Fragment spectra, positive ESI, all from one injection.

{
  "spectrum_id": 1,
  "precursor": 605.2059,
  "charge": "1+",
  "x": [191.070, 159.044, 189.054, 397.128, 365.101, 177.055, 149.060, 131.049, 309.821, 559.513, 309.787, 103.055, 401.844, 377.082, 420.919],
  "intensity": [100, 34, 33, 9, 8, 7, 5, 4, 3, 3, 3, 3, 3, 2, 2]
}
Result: Tentative formulas, best first: C31H33N4O7S+ 0.09. RT = 365 s

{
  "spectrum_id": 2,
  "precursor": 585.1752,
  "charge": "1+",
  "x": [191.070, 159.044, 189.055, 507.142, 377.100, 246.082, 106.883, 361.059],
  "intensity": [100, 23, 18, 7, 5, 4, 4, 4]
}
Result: No annotation. RT = 376 s

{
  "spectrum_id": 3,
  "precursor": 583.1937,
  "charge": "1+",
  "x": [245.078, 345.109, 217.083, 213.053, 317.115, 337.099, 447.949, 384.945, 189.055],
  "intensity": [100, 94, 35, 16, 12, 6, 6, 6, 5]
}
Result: Tentative formulas, best first: C32H32NaO9+ 0.22. RT = 378 s

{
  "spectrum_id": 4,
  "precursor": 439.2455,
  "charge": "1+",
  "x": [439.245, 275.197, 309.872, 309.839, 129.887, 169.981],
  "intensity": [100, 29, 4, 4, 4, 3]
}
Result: Best ion formula, uncertain: C25H36NaO5+. RT = 386 s

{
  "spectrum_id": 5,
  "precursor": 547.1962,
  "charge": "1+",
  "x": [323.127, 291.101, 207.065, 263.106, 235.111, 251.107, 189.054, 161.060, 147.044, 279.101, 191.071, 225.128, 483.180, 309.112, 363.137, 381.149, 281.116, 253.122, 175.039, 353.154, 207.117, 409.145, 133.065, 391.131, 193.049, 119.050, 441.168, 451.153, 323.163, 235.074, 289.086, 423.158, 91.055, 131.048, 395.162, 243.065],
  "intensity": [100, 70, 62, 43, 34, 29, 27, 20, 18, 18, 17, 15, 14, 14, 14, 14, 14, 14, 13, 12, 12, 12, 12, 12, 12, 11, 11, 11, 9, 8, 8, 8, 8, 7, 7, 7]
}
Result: Low-mass fragments fit 91.055 C7H7+. RT = 389 s

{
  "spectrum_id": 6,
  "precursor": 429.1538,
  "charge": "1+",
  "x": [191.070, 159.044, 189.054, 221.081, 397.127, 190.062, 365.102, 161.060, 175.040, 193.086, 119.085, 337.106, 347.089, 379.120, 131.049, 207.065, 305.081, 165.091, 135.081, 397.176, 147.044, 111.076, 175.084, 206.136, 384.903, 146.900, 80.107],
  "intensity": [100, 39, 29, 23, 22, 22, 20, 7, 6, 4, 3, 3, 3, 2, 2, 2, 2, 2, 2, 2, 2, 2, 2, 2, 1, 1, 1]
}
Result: Ion C23H25O8+, likely [M+H]+ of C23H24O8; structure open. Confidence 0.88. RT = 396 s.
Possible structures for C23H24O8 [M+H]+ (probability): 0.18 COC(=O)C=Cc1ccc(OCOc2ccc(C=CC(=O)OC)cc2OC)c(OC)c1 | 0.07 COC(=O)C=Cc1cc(OC)c2c(c1)C(C(=O)OC)C(c1ccc(OC)c(OC)c1)O2 | 0.75 something else
Fragment ions: 365.102 = C21H17O6+ (loss of C2H8O2) | 221.081 = C12H13O4+ | 193.086 = C11H13O3+ | 191.070 = C11H11O3+ | 190.062 = C11H10O3+• | 189.054 = C11H9O3+ | 175.040 = C10H7O3+ | 161.060 = C10H9O2+ | 159.044 = C10H7O2+

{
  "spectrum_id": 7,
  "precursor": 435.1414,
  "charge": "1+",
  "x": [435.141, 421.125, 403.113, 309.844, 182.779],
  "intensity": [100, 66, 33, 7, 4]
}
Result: Best ion formula, uncertain: C23H24NaO7+. This scan alone may not settle the call. Confidence 0.83. RT = 408 s.
Fragment ions: 435.141 = C23H24NaO7+ (precursor) | 421.125 = C22H22NaO7+ (loss of CH2)

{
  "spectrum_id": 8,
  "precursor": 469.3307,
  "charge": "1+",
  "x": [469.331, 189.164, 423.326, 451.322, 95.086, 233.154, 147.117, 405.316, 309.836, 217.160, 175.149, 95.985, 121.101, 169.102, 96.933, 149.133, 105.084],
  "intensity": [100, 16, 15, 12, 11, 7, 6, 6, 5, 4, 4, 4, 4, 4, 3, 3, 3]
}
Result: [M+H]+ of C30H44O4; a weak lead is 3-oxoglycyrrhetinic acid, CC1(C(=O)O)CCC2(C)CCC3(C)C(=CC(=O)C4C5(C)CCC(=O)C(C)(C)C5CCC43C)C2C1 or something close to it. Confidence 0.56. RT = 418 s.
Possible structures for C30H44O4 [M+H]+ (probability): 0.33 3-oxoglycyrrhetinic acid, CC1(C(=O)O)CCC2(C)CCC3(C)C(=CC(=O)C4C5(C)CCC(=O)C(C)(C)C5CCC43C)C2C1 | 0.05 CC1CCC2(C(=O)O)CCC3(C)C(C(=O)C=C4C5(C)CCC(=O)C(C)(C)C5CCC43C)C2C1C | 0.05 CC1CCC2(C(=O)O)CCC3(C)C(=CC(=O)C4C5(C)CCC(=O)C(C)(C)C5CCC43C)C2C1C | 0.57 something else
Fragment ions: 469.331 = C30H45O4+ (precursor) | 451.322 = C30H43O3+ (loss of H2O) | 423.326 = C29H43O2+ (loss of CH2O2) | 405.316 = C29H41O+ (loss of CH2O2 + H2O) | 233.154 = C15H21O2+ | 217.160 = C15H21O+ | 189.164 = C14H21+ | 175.149 = C13H19+ | 169.102 = C13H13+ | 149.133 = C11H17+ | 147.117 = C11H15+ | 121.101 = C9H13+ | 95.985 = C4O3+• | 95.086 = C7H11+

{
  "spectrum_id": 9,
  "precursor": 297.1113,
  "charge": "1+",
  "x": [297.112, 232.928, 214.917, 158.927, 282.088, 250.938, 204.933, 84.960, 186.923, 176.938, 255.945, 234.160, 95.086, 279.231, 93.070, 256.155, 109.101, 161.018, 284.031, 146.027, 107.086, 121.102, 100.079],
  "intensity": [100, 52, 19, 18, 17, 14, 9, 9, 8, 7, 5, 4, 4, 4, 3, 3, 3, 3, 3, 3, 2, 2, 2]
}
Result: Likely inorganic or metal-containing ion. Confidence 0.80. RT = 423 s

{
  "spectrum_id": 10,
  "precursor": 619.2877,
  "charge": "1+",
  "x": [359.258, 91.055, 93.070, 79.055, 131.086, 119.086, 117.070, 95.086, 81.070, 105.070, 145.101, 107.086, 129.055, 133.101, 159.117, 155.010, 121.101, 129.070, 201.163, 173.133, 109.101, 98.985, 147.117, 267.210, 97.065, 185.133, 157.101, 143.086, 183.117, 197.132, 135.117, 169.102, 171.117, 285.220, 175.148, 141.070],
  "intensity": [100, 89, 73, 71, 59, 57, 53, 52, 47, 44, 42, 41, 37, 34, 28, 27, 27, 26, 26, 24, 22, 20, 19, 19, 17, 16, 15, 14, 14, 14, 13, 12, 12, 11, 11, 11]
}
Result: Probably LPI 20:5, C29H47O12P, as [M+H]+. Confidence 0.80. RT = 436 s.
Fragment ions: 359.258 = C23H35O3+ | 201.163 = C15H21+ | 197.132 = C15H17+ | 185.133 = C14H17+ | 183.117 = C14H15+ | 175.148 = C13H19+ | 173.133 = C13H17+ | 171.117 = C13H15+ | 169.102 = C13H13+ | 159.117 = C12H15+ | 157.101 = C12H13+ | 155.010 = C3H8O5P+ | 147.117 = C11H15+ | 145.101 = C11H13+ | 143.086 = C11H11+ | 141.070 = C11H9+ | 135.117 = C10H15+ | 133.101 = C10H13+ | 131.086 = C10H11+ | 129.070 = C10H9+ | 129.055 = C6H9O3+ | 121.101 = C9H13+ | 119.086 = C9H11+ | 117.070 = C9H9+ | 109.101 = C8H13+ | 107.086 = C8H11+ | 105.070 = C8H9+ | 98.985 = H4O4P+ | 97.065 = C6H9O+ | 95.086 = C7H11+ | 93.070 = C7H9+ | 91.055 = C7H7+ | 81.070 = C6H9+ | 79.055 = C6H7+

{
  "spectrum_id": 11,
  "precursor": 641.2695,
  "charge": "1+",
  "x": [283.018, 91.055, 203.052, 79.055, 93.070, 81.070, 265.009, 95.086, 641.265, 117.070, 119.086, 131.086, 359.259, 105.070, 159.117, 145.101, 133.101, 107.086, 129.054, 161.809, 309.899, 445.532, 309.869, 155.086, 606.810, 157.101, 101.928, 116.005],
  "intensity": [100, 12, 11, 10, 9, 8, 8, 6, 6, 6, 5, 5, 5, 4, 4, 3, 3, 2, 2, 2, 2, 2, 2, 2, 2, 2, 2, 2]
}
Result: Probably LPI 20:5, C29H47O12P, as [M+Na]+. This ion alone may not settle the call. Confidence 0.75. RT = 437 s.
Fragment ions: 641.265 = C29H47NaO12P+ (precursor) | 359.259 = C23H35O3+ | 283.018 = C6H13NaO9P+ | 265.009 = C6H11NaO8P+ | 203.052 = C6H12NaO6+ | 159.117 = C12H15+ | 131.086 = C10H11+ | 119.086 = C9H11+ | 117.070 = C9H9+ | 105.070 = C8H9+ | 95.086 = C7H11+ | 93.070 = C7H9+ | 91.055 = C7H7+ | 81.070 = C6H9+ | 79.055 = C6H7+

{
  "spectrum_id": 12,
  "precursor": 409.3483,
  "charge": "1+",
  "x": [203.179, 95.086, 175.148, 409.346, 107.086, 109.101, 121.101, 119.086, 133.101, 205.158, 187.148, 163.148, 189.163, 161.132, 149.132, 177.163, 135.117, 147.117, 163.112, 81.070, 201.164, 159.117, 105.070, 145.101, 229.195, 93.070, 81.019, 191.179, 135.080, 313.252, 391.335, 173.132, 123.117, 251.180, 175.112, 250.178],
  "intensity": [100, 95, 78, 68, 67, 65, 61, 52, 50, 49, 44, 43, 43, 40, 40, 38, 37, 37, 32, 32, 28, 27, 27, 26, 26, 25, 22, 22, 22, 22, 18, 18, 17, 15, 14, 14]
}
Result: Low-mass fragments fit 163.112 C11H15O+, 161.132 C12H17+, 159.117 C12H15+, 147.117 C11H15+, 145.101 C11H13+, 135.117 C10H15+, 135.080 C9H11O+, 133.101 C10H13+, 123.117 C9H15+, 121.101 C9H13+, 119.086 C9H11+, 109.101 C8H13+, 107.086 C8H11+, 105.070 C8H9+, 95.086 C7H11+, 93.070 C7H9+, 81.070 C6H9+. RT = 541 s

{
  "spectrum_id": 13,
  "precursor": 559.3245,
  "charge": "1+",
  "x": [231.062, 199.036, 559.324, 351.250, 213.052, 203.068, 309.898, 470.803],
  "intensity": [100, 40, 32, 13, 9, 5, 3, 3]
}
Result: Tentative formulas, best first: C30H48NaO8+ 0.12. RT = 552 s

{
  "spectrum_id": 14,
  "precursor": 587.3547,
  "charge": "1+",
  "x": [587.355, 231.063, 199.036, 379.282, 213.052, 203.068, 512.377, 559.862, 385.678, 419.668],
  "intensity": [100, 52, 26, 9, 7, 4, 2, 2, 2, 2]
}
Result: Ion C32H52NaO8+, likely [M+Na]+ of C32H52O8; structure open. Confidence 0.87. RT = 578 s.
Fragment ions: 587.355 = C32H52NaO8+ (precursor) | 379.282 = C21H40NaO4+ | 231.063 = C11H12NaO4+ | 213.052 = C11H10NaO3+ | 203.068 = C10H12NaO3+ | 199.036 = C10H8NaO3+

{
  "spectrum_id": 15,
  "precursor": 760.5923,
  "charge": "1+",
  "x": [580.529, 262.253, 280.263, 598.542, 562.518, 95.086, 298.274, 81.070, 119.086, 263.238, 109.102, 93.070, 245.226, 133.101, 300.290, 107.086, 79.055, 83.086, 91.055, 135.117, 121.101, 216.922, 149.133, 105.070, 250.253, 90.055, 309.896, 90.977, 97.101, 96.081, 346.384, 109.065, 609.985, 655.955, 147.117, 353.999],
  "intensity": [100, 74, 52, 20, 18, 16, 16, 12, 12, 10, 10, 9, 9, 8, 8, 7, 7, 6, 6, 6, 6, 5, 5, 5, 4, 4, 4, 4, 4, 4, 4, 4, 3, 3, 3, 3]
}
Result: The ion is C42H82NO10+. Likely class: Sphingolipids. Confidence 0.99. RT = 673 s.
Fragment ions: 598.542 = C36H72NO5+ | 300.290 = C18H38NO2+ | 298.274 = C18H36NO2+ | 280.263 = C18H34NO+ | 263.238 = C18H31O+ | 262.253 = C18H32N+ | 250.253 = C17H32N+ | 245.226 = C18H29+ | 149.133 = C11H17+ | 135.117 = C10H15+ | 133.101 = C10H13+ | 121.101 = C9H13+ | 119.086 = C9H11+ | 109.102 = C8H13+ | 107.086 = C8H11+ | 105.070 = C8H9+ | 97.101 = C7H13+ | 95.086 = C7H11+ | 93.070 = C7H9+ | 91.055 = C7H7+ | 90.055 = C3H8NO2+ | 83.086 = C6H11+ | 81.070 = C6H9+ | 79.055 = C6H7+

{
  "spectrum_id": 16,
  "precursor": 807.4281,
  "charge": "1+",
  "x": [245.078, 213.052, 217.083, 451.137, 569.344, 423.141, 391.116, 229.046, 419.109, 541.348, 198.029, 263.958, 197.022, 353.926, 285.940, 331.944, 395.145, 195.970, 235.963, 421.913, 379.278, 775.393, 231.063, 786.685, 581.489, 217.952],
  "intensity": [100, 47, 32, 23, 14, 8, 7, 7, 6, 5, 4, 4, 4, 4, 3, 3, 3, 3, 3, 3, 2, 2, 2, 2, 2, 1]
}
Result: Best ion formula, uncertain: C44H64NaO12+. Confidence 0.56. RT = 687 s.
Fragment ions: 451.137 = C23H24NaO8+ | 423.141 = C22H24NaO7+ | 419.109 = C22H20NaO7+ | 391.116 = C21H20NaO6+ | 245.078 = C12H14NaO4+ | 229.046 = C11H10NaO4+ | 217.083 = C11H14NaO3+ | 213.052 = C11H10NaO3+

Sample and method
Species: Stachytarpheta cayennensis
Mass spectrometer: Q Exactive
Preparation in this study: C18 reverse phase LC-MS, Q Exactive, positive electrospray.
Latitude and longitude as deposited: 21.59 N, 157.96 W
Method: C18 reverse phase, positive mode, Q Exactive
Material: plant
Extract: methanol-water (4:1)
Dataset: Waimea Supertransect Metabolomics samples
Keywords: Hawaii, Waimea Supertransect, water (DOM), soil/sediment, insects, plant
